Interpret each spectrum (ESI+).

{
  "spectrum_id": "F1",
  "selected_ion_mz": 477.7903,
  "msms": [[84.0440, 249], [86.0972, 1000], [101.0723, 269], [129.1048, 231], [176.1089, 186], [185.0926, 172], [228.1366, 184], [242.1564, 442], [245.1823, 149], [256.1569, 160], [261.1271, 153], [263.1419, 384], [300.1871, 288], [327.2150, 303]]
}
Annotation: By mass alone: 86.0972 C5H12N+, 84.0440 C4H6NO+. tR 2.5 min.

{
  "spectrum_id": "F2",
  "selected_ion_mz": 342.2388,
  "msms": [[86.0973, 1000, "C5H12N+"], [110.0714, 88, "C5H8N3+"], [137.0620, 263], [151.0758, 79, "C9H11O2+"], [156.0828, 87], [169.1102, 78], [181.1018, 76, "C14H13+"], [183.1510, 345], [184.1544, 122], [185.1641, 159, "C10H21N2O+"], [199.1814, 171, "C11H23N2O+"], [214.1340, 85], [229.1553, 129, "C11H21N2O3+"], [231.1678, 87]]
}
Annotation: Ion C17H32N3O4+, likely [M+H]+ of C17H31N3O4; structure open. A better scan would help confirm this. Estimated probability 0.71. tR 2.6 min.

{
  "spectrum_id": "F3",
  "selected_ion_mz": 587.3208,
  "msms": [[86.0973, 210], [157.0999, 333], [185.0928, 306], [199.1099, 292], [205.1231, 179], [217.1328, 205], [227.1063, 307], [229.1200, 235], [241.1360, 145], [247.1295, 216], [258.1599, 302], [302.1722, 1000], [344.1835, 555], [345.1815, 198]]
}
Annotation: By mass alone: 86.0973 C5H12N+. tR 2.7 min.

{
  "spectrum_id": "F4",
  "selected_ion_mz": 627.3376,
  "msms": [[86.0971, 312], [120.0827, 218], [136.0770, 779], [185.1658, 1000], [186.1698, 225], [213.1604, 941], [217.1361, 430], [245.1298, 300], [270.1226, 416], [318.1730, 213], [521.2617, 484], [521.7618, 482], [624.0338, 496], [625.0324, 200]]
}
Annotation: By mass alone: 86.0971 C5H12N+. tR 2.7 min.

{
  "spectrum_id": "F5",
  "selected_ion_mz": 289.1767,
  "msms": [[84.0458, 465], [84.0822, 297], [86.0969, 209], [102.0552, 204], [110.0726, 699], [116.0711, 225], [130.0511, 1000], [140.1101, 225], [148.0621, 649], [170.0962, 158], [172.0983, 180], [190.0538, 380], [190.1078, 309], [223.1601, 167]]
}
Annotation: The ion is C13H25N2O5+. A better scan would help confirm this. tR 2.5 min.

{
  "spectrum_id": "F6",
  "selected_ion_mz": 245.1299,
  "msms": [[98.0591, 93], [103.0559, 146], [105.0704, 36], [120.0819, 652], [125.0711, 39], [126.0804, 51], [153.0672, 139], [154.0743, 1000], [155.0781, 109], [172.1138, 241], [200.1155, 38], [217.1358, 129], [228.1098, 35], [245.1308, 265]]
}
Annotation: The ion is C14H17N2O2+. A better scan would help confirm this. tR 2.7 min.

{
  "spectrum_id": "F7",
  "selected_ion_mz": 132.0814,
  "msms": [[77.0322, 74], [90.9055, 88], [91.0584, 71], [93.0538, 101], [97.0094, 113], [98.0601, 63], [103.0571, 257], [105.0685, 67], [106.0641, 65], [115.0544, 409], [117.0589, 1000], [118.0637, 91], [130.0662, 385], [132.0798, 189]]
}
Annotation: The ion is C9H10N+. A better scan would help confirm this. Much of the strong signal is not assigned to this ion. tR 2.0 min.

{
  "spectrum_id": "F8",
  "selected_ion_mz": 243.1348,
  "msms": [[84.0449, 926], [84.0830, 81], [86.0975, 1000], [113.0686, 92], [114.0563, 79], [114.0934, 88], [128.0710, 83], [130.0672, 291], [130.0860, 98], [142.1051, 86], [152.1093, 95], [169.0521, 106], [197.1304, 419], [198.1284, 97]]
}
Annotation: Ion C11H19N2O4+, likely [M+H]+ of C11H18N2O4; structure open. tR 2.4 min.

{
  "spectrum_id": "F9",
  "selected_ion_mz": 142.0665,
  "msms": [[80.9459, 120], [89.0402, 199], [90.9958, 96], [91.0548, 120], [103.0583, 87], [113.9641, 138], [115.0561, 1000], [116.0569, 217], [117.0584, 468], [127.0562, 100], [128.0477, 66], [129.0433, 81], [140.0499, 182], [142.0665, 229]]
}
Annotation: Mass differences fit HCN to 115.0561. tR 2.0 min.

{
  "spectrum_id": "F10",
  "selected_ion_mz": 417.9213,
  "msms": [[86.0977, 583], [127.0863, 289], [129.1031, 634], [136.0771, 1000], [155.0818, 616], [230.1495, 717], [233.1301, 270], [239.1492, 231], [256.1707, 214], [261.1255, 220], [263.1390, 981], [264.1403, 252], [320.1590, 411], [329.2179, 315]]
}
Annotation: By mass alone: 129.1031 C6H13N2O+. tR 2.6 min.

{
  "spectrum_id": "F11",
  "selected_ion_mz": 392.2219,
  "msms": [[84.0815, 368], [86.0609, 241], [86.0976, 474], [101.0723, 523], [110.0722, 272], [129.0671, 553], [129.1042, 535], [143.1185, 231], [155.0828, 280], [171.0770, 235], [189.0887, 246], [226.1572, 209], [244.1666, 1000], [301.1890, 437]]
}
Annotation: By mass alone: 143.1185 C7H15N2O+, 86.0609 C4H8NO+, 84.0815 C5H10N+. tR 2.3 min.

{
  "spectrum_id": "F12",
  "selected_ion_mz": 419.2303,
  "msms": [[84.0448, 277, "C4H6NO+"], [84.0835, 365], [86.0978, 317], [127.0875, 812, "C6H11N2O+"], [129.1030, 551, "C6H13N2O+"], [136.0769, 676], [155.0824, 614, "C7H11N2O2+"], [230.1544, 224, "C15H20NO+"], [239.1489, 267, "C11H19N4O2+"], [256.1728, 233], [263.1405, 1000, "C14H19N2O3+"], [264.1470, 286, "C14H20N2O3+•"], [321.1589, 214, "C20H21N2O2+ loss of CH10N2O3"], [329.2281, 270]]
}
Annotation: Ion C21H31N4O5+, likely [M+H]+ of C21H30N4O5; structure open. A better scan would help confirm this. Estimated probability 0.90. tR 2.6 min.
Chance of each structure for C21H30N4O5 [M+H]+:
- 0.16 CC(C)C(N)C(=O)NCC(=O)N1CCCC1C(=O)NC(Cc1ccccc1)C(=O)O (in silico)
- 0.84 something else

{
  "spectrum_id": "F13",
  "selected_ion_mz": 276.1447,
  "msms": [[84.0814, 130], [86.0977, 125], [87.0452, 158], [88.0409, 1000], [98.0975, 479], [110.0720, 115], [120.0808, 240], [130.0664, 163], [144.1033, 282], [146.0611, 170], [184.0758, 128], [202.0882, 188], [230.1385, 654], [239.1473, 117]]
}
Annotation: The ion is C12H22NO6+. A better scan would help confirm this. tR 2.4 min.

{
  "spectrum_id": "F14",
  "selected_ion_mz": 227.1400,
  "msms": [[86.0609, 938, "C4H8NO+"], [86.0973, 826, "C5H12N+"], [114.0558, 470, "C5H8NO2+"], [114.0938, 157], [124.1139, 191], [125.0712, 201, "C6H9N2O+"], [136.1134, 279], [153.1392, 449, "C9H17N2+ loss of C2H2O3"], [170.0674, 170], [181.0975, 160, "C9H13N2O2+ loss of C2H6O"], [181.1355, 304], [199.1452, 280, "C10H19N2O2+ loss of CO"], [212.0409, 191], [227.1398, 1000, "precursor"]]
}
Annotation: [M+H]+ of C11H18N2O3; probably cyclo(L-Leu-L-4-Hyp), CC(C)CC1NC(=O)C2CC(O)CN2C1=O or a near isomer. Estimated probability 0.82. tR 2.4 min.
Chance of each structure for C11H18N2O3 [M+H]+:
- 0.26 cyclo(L-Leu-L-4-Hyp), CC(C)CC1NC(=O)C2CC(O)CN2C1=O
- 0.13 CC(C)CC1NC(=O)C2C(O)CCN2C1=O
- 0.05 CCC(C)C1NC(=O)C2CC(O)CN2C1=O
- 0.56 something else

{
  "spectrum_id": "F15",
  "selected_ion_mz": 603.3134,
  "msms": [[86.0638, 121], [86.0976, 281], [120.0819, 318], [155.0812, 260, "C7H11N2O2+"], [171.0769, 189, "C7H11N2O3+"], [211.1468, 125, "C16H19+"], [229.1646, 119, "C10H21N4O2+"], [263.1404, 1000, "C14H19N2O3+"], [264.1443, 212], [286.1459, 116, "C20H18N2+•"], [320.1592, 179], [344.1855, 111, "C20H26NO4+"], [433.2101, 473], [434.2060, 148, "C22H30N2O7+•"]]
}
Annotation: Ion C29H43N6O8+, likely [M+H]+ of C29H42N6O8; structure open. A better scan would help confirm this. Estimated probability 0.92. tR 2.6 min.

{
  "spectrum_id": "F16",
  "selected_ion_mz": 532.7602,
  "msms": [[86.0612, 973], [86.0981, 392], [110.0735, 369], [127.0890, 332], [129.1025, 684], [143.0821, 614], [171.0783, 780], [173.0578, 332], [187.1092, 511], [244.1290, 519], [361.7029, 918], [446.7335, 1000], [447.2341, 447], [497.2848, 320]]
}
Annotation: By mass alone: 129.1025 C6H13N2O+. tR 2.3 min.

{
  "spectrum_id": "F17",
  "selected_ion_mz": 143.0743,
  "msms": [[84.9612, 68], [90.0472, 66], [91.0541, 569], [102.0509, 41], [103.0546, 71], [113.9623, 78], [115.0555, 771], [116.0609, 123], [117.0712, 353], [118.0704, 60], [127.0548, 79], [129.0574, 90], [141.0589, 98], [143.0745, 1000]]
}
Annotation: By mass alone: 127.0548 C10H7+, 103.0546 C8H7+. tR 2.0 min.

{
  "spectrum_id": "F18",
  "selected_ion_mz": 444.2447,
  "msms": [[84.0820, 324], [86.0618, 309], [110.0730, 210], [127.0870, 258, "C6H11N2O+"], [129.1036, 382], [141.1043, 219], [143.0828, 270], [147.0770, 461, "C5H11N2O3+"], [155.0821, 298, "C7H11N2O2+"], [171.0767, 220, "C7H11N2O3+"], [173.1301, 415], [230.1153, 208], [244.1292, 1000, "C10H18N3O4+"], [255.1454, 239, "C11H19N4O3+"]]
}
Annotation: Best ion formula, uncertain: C19H34N5O7+. Estimated probability 0.68. tR 2.2 min.

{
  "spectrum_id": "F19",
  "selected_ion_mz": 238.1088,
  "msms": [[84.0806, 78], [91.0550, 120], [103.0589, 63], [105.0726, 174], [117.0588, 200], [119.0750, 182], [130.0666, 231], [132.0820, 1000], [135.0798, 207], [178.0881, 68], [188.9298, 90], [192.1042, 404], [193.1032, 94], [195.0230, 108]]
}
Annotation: The ion is C12H16NO4+. A better scan would help confirm this. tR 2.1 min.

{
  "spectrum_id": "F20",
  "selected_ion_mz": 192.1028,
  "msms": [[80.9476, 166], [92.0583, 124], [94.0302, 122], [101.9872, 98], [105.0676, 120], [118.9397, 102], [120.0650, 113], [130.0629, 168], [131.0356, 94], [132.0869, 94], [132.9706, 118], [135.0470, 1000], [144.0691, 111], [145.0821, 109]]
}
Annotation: Best ion formula, uncertain: C11H14NO2+. A better scan would help confirm this. Much of the strong signal is not assigned to this ion. tR 2.1 min.

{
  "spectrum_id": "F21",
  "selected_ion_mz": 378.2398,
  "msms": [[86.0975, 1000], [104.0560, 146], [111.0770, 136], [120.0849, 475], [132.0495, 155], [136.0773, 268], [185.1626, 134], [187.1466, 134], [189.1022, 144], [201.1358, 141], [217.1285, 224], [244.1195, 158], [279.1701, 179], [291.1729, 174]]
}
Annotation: The ion is C20H32N3O4+. A better scan would help confirm this. tR 2.7 min.

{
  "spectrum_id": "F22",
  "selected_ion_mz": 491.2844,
  "msms": [[110.0718, 69, "C5H8N3+"], [120.0824, 99], [127.0884, 217], [136.0765, 534, "C8H10NO+"], [137.0782, 76], [143.1185, 85, "C7H15N2O+"], [155.0829, 156], [182.0818, 68, "C9H12NO3+"], [229.1566, 1000, "C14H19N3+•"], [230.1595, 93], [235.1458, 124], [263.1406, 237, "C14H19N2O3+"], [264.1433, 69], [320.1604, 151, "C16H22N3O4+"]]
}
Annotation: Best ion formula, uncertain: C25H39N4O6+. A better scan would help confirm this. Estimated probability 0.88. tR 2.6 min.
Chance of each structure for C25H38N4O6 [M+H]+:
- 0.19 tyrosyl-l-valyl-l-prolyl-l-leucine, CC(C)CC(NC(=O)C1CCCN1C(=O)C(NC(=O)C(N)Cc1ccc(O)cc1)C(C)C)C(=O)O
- 0.81 something else

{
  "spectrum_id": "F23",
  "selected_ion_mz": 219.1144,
  "msms": [[83.0384, 46], [85.0399, 39], [91.0569, 163], [93.0728, 72], [103.0559, 103], [105.0712, 41], [113.0361, 180], [120.0811, 1000, "C8H10N+ loss of C4H5NO2"], [121.0874, 144], [128.0590, 130], [143.0415, 42], [146.0989, 117], [163.0903, 44], [191.1194, 44]]
}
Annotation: Ion C12H15N2O2+, likely [M+H]+ of C12H14N2O2; structure open. A better scan would help confirm this. Estimated probability 0.91. tR 2.5 min.
Chance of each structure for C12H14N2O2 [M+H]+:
- 0.47 Cyclo(L-Phe-Ala), CC1NC(=O)C(Cc2ccccc2)NC1=O
- 0.53 something else

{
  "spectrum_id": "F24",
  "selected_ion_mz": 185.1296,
  "msms": [[84.0833, 149], [84.9594, 112], [86.0972, 1000, "C5H12N+ loss of C4H5NO2"], [87.1015, 171], [95.0911, 81], [97.0670, 93], [97.9730, 90], [112.1148, 147], [113.0344, 175, "C4H5N2O2+ loss of C5H12"], [113.9644, 74], [114.0409, 90], [114.0939, 257], [128.0623, 142], [136.9555, 72]]
}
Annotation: The ion is C9H17N2O2+. Likely class: Carboxylic acids and derivatives. A better scan would help confirm this. Estimated probability 0.96. tR 2.5 min.

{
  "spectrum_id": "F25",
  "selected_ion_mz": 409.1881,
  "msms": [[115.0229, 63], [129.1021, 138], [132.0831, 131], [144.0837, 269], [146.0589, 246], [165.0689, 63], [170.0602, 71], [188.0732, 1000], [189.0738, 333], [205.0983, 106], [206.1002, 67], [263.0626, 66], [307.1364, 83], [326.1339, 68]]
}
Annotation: Ion C22H25N4O4+, likely [M+H]+ of C22H24N4O4; structure open. Much of the strong signal is not assigned to this ion. tR 2.0 min.

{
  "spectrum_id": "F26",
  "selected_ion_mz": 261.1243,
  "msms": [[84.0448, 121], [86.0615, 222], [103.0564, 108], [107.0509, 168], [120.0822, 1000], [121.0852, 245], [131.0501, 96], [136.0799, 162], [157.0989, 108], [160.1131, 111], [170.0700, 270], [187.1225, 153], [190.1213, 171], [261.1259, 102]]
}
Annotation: Ion C14H17N2O3+, likely [M+H]+ of C14H16N2O3; structure open. tR 2.5 min.

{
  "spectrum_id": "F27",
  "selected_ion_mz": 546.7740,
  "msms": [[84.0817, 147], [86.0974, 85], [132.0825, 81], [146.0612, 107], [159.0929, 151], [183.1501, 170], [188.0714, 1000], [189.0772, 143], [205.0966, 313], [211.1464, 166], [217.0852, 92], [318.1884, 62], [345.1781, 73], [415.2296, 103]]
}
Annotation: By mass alone: 86.0974 C5H12N+, 84.0817 C5H10N+. tR 2.7 min.

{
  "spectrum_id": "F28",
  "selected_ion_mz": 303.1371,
  "msms": [[84.0456, 543], [86.0971, 1000, "C5H12N+"], [102.0565, 160], [116.0516, 148], [126.1284, 189, "C8H16N+"], [130.0515, 536, "C8H6N2+•"], [143.1188, 358, "C7H15N2O+"], [144.0479, 156, "C6H10NOS+"], [148.0592, 192], [154.1256, 369], [159.0905, 168], [172.0442, 377], [190.0538, 865, "C7H12NO3S+"], [241.0833, 165]]
}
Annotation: Ion C13H23N2O4S+, likely [M+H]+ of C13H22N2O4S; structure open. Estimated probability 0.78. tR 2.6 min.

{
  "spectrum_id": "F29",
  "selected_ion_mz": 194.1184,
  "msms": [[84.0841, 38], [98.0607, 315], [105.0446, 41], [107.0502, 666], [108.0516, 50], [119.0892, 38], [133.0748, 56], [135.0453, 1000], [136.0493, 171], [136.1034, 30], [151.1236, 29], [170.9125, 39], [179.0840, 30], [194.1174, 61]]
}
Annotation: The ion is C11H16NO2+. A better scan would help confirm this. tR 2.2 min.

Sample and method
Source: Cutibacterium acnes
Instrument: maXis
Study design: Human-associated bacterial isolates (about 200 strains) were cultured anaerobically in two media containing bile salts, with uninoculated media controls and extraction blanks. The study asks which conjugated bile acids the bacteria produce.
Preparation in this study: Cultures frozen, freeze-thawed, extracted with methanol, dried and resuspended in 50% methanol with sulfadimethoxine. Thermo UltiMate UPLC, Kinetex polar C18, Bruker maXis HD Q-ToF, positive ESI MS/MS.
Extract: methanol
Medium: fecal culture medium with bile salts
Material: bacterial culture
Strain: Propionibacterium acnes HL001PA1
Time: 72 h anaerobic incubation
Method: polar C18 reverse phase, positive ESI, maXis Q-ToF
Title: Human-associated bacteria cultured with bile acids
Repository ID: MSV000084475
